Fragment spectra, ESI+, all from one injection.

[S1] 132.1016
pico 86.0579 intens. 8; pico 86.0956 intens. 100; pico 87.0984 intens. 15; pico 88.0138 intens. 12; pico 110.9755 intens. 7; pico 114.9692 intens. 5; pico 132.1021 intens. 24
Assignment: Likely formula C6H13NO2 ([M+H]+, ion C6H14NO2+). A better scan would help confirm this. Elutes at 146 s.
Candidates for C6H13NO2 [M+H]+, with the chance of each: Leucine, CC(C)CC(N)C(=O)O 26%; Isoleucine, CCC(C)C(N)C(=O)O 4%; none of these 70%
Peak assignments: m/z 86.0956 C5H12N+ (CH2O2 lost); m/z 132.1021 C6H14NO2+ (precursor)

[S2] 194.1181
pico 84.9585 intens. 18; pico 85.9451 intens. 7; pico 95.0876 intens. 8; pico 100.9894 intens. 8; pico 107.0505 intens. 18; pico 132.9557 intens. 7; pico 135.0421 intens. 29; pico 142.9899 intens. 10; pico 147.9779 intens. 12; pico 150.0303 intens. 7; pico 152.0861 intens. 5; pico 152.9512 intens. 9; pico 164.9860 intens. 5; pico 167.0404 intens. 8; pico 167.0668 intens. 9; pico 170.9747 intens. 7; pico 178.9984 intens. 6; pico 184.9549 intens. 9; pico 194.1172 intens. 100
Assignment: Best ion formula, uncertain: C11H16NO2+. Elutes at 147 s.

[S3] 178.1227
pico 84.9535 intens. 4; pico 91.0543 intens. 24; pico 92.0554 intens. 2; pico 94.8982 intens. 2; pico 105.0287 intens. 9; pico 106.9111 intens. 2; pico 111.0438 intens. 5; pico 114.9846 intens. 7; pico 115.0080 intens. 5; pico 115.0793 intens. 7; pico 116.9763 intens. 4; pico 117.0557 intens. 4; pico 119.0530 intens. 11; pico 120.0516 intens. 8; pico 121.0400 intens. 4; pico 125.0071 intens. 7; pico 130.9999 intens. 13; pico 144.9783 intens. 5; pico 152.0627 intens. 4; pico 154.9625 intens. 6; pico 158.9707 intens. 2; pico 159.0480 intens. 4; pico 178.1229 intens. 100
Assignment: Ion formula C11H16NO+; adduct and structure open. Elutes at 151 s.

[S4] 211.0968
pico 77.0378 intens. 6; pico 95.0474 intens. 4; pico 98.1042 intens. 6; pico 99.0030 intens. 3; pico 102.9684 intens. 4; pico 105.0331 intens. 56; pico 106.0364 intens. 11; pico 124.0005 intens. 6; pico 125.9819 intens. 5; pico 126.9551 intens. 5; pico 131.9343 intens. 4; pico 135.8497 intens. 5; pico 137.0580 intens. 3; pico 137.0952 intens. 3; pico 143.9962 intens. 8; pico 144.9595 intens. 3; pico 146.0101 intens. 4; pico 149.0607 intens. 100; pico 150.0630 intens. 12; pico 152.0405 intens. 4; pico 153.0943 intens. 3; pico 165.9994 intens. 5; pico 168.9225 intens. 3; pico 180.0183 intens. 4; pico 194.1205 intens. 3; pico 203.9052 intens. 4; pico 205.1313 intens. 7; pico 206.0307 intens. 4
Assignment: Likely formula C11H14O4 ([M+H]+, ion C11H15O4+). A better scan would help confirm this. Elutes at 152 s.
Candidates for C11H14O4 [M+H]+, with the chance of each: 2-(2-Hydroxyethoxy)ethyl benzoate, O=C(OCCOCCO)c1ccccc1 35%; 2-(methoxymethoxy)ethyl benzoate, COCOCCOC(=O)c1ccccc1 20%; none of these 45%
Peak assignments: m/z 77.0378 C6H5+; m/z 105.0331 C7H5O+; m/z 149.0607 C9H9O2+ (C2H6O2 lost)

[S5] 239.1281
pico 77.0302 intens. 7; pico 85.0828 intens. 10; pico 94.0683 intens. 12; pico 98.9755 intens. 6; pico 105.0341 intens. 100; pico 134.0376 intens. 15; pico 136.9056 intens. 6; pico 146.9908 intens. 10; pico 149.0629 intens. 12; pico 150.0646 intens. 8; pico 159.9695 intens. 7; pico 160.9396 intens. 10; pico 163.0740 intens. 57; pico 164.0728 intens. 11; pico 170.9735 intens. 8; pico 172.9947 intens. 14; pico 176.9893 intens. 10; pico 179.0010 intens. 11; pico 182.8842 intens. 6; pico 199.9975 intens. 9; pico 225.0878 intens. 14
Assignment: Best ion formula, uncertain: C13H19O4+. A better scan would help confirm this. Elutes at 154 s.

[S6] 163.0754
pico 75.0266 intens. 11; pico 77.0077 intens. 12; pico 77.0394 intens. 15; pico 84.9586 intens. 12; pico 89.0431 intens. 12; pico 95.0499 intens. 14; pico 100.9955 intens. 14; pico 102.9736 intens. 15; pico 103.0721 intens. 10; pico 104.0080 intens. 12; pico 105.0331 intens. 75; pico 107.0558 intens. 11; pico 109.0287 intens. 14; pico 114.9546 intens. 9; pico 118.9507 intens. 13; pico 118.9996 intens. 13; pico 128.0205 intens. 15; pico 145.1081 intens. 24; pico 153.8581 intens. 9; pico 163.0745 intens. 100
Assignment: Ion formula C10H11O2+; adduct and structure open. Elutes at 157 s.

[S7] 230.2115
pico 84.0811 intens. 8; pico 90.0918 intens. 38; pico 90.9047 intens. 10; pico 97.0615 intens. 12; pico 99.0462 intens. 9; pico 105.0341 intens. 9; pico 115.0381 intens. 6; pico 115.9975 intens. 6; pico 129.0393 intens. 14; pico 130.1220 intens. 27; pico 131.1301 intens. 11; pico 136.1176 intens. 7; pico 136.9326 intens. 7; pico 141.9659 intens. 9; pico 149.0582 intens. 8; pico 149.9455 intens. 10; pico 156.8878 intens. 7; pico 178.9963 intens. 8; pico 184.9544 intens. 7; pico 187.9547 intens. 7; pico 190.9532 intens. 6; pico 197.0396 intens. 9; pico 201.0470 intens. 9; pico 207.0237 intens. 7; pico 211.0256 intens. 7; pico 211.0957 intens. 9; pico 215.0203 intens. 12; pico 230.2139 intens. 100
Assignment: Low-mass fragments fit 131.1301 C5H15N4+, 90.0918 C4H12NO+, 84.0811 C5H10N+. No confident formula. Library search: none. Elutes at 158 s.

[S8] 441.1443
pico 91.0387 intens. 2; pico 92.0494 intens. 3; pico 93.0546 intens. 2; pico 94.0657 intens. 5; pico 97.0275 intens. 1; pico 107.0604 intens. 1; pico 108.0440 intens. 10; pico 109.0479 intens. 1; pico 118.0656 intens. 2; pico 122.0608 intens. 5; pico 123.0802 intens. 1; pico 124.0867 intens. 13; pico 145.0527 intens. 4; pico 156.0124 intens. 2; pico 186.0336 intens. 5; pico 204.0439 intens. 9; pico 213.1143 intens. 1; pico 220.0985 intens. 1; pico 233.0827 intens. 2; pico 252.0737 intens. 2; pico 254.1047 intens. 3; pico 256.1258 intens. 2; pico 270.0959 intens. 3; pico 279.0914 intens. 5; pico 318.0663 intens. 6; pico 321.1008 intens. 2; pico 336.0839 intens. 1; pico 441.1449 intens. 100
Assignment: Likely Cc1cc(C)nc(NS(=O)(=O)c2ccc(NC3OC(CO)C(O)C(O)C3O)cc2)n1 (C18H24N4O7S, [M+H]+). Elutes at 159 s.
Candidates for C18H24N4O7S [M+H]+, with the chance of each: Cc1cc(C)nc(NS(=O)(=O)c2ccc(NC3OC(CO)C(O)C(O)C3O)cc2)n1 70%; none of these 30%
Peak assignments: m/z 91.0387 C3H7O3+; m/z 92.0494 C6H6N+; m/z 93.0546 C3H9O3+; m/z 94.0657 C6H8N+; m/z 107.0604 C6H7N2+ (*c1nc(C)cc(C)n1); m/z 108.0440 C6H6NO+; m/z 118.0656 C8H8N+; m/z 122.0608 C7H8NO+; m/z 123.0802 C8H11O+; m/z 124.0867 C6H10N3+ (*Nc1nc(C)cc(C)n1); m/z 145.0527 C9H7NO+•; m/z 156.0124 C6H6NO2S+; m/z 213.1143 C12H13N4+; m/z 220.0985 C12H14NO3+; m/z 279.0914 C12H15N4O2S+ (*Nc1ccc(S(=O)(=O)Nc2nc(C)cc(C)n2)cc1); m/z 318.0663 C12H16NO7S+ (*S(=O)(=O)c1ccc(NC2OC(CO)C(O)C(O)C2O)cc1); m/z 441.1449 C18H25N4O7S+ (precursor)

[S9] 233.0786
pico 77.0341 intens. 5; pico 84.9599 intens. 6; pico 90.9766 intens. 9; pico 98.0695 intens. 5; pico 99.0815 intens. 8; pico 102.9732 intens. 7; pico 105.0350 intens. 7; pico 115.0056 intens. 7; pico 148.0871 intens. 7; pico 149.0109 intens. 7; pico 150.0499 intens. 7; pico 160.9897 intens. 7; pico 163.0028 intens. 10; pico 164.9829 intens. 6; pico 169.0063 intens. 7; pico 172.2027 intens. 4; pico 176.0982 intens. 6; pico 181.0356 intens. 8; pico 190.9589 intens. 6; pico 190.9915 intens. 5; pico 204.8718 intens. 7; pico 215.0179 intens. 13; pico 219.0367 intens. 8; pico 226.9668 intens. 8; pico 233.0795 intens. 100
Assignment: Best ion formula, uncertain: C11H14NaO4+. A better scan would help confirm this. Elutes at 161 s.

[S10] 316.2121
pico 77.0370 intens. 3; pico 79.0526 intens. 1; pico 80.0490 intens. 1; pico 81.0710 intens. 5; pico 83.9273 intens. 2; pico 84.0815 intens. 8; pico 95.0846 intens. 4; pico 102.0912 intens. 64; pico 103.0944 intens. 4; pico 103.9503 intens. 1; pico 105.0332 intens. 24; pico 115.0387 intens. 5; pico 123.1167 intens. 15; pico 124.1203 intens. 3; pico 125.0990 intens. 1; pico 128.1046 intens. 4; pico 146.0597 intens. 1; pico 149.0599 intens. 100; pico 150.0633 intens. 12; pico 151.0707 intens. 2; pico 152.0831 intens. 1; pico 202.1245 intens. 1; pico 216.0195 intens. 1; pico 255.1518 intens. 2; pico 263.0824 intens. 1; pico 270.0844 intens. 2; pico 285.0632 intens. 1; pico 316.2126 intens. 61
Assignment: Best ion formula, uncertain: C16H30NO5+. A better scan would help confirm this. Elutes at 164 s.
Candidates, with the chance of each: COC(=O)CCC(=O)OCCN1C(C)(C)CC(O)CC1(C)C as [M+H]+ 28%; CCCCCC(=O)CCC1C(O)CC(=O)C1CCC(=O)O as [M+NH4]+ 4%; C=C(CC(=O)OC)OOCCN1C(C)(C)CC(O)CC1(C)C as [M+H]+ 3%; none of these 65%
Peak assignments: m/z 81.0710 C6H9+; m/z 84.0815 C5H10N+; m/z 102.0912 C5H12NO+; m/z 105.0332 C7H5O+; m/z 115.0387 C5H7O3+; m/z 123.1167 C9H15+; m/z 149.0599 C9H9O2+; m/z 316.2126 C16H30NO5+ (precursor)

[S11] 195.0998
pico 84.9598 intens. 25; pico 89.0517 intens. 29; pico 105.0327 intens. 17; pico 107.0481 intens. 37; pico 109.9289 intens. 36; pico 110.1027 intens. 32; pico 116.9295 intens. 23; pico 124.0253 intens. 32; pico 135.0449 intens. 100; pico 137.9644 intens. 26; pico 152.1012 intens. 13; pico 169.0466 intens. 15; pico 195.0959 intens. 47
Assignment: Best ion formula, uncertain: C9H16NaO3+. A better scan would help confirm this. Elutes at 164 s.

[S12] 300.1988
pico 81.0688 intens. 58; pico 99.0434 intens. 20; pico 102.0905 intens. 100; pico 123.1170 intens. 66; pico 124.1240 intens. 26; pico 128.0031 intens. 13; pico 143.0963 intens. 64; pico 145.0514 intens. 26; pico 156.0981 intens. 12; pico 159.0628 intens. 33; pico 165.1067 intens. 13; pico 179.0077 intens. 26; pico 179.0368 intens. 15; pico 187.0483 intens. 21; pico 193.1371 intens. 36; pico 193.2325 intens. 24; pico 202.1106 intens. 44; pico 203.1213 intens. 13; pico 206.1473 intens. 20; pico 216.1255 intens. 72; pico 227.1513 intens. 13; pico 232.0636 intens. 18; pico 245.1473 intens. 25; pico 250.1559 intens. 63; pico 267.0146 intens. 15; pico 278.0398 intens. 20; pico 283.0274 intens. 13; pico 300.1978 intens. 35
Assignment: Low-mass fragments fit 123.1170 C9H15+. No confident formula. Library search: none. Elutes at 165 s.

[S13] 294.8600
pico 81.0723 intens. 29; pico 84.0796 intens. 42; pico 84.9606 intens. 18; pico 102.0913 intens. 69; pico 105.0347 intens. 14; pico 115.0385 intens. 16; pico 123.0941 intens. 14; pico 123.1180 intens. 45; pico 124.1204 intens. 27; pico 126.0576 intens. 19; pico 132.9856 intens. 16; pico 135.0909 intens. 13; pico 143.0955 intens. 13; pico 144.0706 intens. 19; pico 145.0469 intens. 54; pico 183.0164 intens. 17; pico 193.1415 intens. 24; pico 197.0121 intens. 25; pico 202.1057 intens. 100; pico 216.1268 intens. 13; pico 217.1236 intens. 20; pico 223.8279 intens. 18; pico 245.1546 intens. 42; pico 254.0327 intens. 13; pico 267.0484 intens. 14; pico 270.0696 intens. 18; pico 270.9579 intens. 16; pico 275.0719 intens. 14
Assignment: No confident formula. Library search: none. Elutes at 166 s.

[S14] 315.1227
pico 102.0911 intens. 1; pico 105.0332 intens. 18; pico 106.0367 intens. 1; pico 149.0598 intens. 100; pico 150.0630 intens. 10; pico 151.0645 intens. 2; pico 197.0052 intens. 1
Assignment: Likely Diethylene glycol dibenzoate, O=C(OCCOCCOC(=O)c1ccccc1)c1ccccc1 (C18H18O5, [M+H]+). Elutes at 167 s.
Candidates for C18H18O5 [M+H]+, with the chance of each: Diethylene glycol dibenzoate, O=C(OCCOCCOC(=O)c1ccccc1)c1ccccc1 84%; none of these 16%
Peak assignments: m/z 105.0332 C7H5O+ benzoyl; m/z 149.0598 C9H9O2+ (*CCOC(=O)c1ccccc1)

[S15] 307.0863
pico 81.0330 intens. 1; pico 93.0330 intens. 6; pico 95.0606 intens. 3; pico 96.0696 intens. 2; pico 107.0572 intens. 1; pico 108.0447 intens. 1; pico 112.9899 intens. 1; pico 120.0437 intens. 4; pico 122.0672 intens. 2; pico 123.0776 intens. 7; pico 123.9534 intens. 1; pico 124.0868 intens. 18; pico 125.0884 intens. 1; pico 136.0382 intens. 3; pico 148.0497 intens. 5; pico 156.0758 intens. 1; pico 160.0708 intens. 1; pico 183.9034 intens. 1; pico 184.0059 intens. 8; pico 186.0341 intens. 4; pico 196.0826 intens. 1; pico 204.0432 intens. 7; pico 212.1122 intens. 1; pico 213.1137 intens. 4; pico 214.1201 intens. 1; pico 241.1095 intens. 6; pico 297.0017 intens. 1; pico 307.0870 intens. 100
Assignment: Likely Cc1cc(C)nc(NS(=O)(=O)c2ccc(NC=O)cc2)n1 (C13H14N4O3S, [M+H]+). Elutes at 168 s.
Candidates for C13H14N4O3S [M+H]+, with the chance of each: Cc1cc(C)nc(NS(=O)(=O)c2ccc(NC=O)cc2)n1 70%; none of these 30%
Peak assignments: m/z 81.0330 C5H5O+; m/z 93.0330 C6H5O+; m/z 95.0606 C5H7N2+; m/z 108.0447 C6H6NO+; m/z 120.0437 C7H6NO+ (*c1ccc(NC=O)cc1); m/z 124.0868 C6H10N3+ (*Nc1nc(C)cc(C)n1); m/z 136.0382 C5H4N4O+•; m/z 148.0497 C7H6N3O+; m/z 156.0758 C6H10N3O2+; m/z 160.0708 C5H10N3O3+; m/z 184.0059 C7H6NO3S+ (*S(=O)(=O)c1ccc(NC=O)cc1); m/z 186.0341 C6H8N3O2S+ (*S(=O)(=O)Nc1nc(C)cc(C)n1); m/z 204.0432 C6H10N3O3S+; m/z 213.1137 C12H13N4+ (CH2O3S lost); m/z 241.1095 C13H13N4O+ (H2O2S lost); m/z 307.0870 C13H15N4O3S+ (precursor)

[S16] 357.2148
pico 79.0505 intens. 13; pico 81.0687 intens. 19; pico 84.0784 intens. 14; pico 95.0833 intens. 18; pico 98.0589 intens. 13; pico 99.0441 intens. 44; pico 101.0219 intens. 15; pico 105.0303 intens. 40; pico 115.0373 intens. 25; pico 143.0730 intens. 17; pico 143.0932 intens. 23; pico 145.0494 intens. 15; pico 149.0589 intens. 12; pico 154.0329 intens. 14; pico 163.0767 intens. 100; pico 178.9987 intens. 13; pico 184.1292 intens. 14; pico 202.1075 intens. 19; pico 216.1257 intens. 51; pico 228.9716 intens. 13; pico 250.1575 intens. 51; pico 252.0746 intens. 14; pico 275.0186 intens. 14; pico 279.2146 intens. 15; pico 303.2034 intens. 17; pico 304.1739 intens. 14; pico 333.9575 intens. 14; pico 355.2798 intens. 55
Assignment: Best ion formula, uncertain: C16H29N4O5+. This spectrum alone may not be enough to confirm it. Elutes at 174 s.
Candidates for C16H28N4O5 [M+H]+, with the chance of each: PyroGlu-Val-Lys, CC(C)C(NC(=O)C1CCC(=O)N1)C(=O)NC(CCCCN)C(=O)O 25%; none of these 75%
Peak assignments: m/z 99.0441 C5H7O2+; m/z 105.0303 C2H5N2O3+; m/z 143.0730 C10H9N+•; m/z 143.0932 C5H11N4O+; m/z 145.0494 C6H9O4+; m/z 163.0767 C10H11O2+; m/z 202.1075 C9H16NO4+; m/z 216.1257 C13H16N2O+•; m/z 303.2034 C13H27N4O4+ (C3H2O lost)

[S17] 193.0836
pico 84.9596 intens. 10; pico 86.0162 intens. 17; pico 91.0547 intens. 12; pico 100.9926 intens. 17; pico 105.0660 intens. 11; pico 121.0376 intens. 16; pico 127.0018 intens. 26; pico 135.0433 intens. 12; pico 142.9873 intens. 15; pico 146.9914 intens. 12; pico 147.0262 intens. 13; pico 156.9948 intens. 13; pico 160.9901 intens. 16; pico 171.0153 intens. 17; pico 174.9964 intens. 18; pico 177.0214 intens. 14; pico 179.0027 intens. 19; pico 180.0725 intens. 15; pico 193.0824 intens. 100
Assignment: Best ion formula, uncertain: C9H14NaO3+. Another ion of the same compound would help confirm this. Much of the strong signal is not assigned to this ion. Elutes at 174 s.

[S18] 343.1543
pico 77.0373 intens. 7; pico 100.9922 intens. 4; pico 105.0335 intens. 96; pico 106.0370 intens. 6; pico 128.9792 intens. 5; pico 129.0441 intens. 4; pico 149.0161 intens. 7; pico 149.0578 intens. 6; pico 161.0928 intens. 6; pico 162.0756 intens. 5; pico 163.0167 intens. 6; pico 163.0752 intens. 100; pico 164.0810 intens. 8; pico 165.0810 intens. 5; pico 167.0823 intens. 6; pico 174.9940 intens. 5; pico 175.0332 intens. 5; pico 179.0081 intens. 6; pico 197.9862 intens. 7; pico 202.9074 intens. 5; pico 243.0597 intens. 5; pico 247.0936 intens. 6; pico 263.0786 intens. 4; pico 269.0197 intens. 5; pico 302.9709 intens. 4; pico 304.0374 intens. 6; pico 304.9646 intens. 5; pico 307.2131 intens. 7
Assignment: Likely Di(propylene glycol) dibenzoate, CC(COCC(C)OC(=O)c1ccccc1)OC(=O)c1ccccc1 or a close isomer (C20H22O5, [M+H]+). Elutes at 177 s.
Candidates for C20H22O5 [M+H]+, with the chance of each: Di(propylene glycol) dibenzoate, CC(COCC(C)OC(=O)c1ccccc1)OC(=O)c1ccccc1 40%; 3-(2-benzoyloxypropoxy)propyl benzoate, CC(COCCCOC(=O)c1ccccc1)OC(=O)c1ccccc1 14%; 2-(2-benzoyloxypropoxy)propyl benzoate, CC(COC(=O)c1ccccc1)OCC(C)OC(=O)c1ccccc1 13%; 3-(3-benzoyloxypropoxy)propyl benzoate, O=C(OCCCOCCCOC(=O)c1ccccc1)c1ccccc1 10%; none of these 23%
Peak assignments: m/z 105.0335 C7H5O+; m/z 163.0752 C10H11O2+

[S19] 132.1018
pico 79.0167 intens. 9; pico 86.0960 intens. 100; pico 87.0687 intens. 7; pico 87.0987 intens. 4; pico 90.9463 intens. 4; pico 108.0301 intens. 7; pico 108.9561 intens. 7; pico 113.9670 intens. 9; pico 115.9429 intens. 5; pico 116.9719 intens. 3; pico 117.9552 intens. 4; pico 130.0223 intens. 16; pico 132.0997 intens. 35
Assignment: Likely formula C6H13NO2 ([M+H]+, ion C6H14NO2+). Likely class: Carboxylic acids and derivatives. Elutes at 179 s.
Candidates for C6H13NO2 [M+H]+, with the chance of each: Leucine, CC(C)CC(N)C(=O)O 11%; Isoleucine, CCC(C)C(N)C(=O)O 4%; none of these 85%
Peak assignments: m/z 86.0960 C5H12N+ (CH2O2 lost)

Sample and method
Instrument: maXis
Run type: blank
Data set: CMI - UVA Fecal Metabolomics 10.11.2018
Accession: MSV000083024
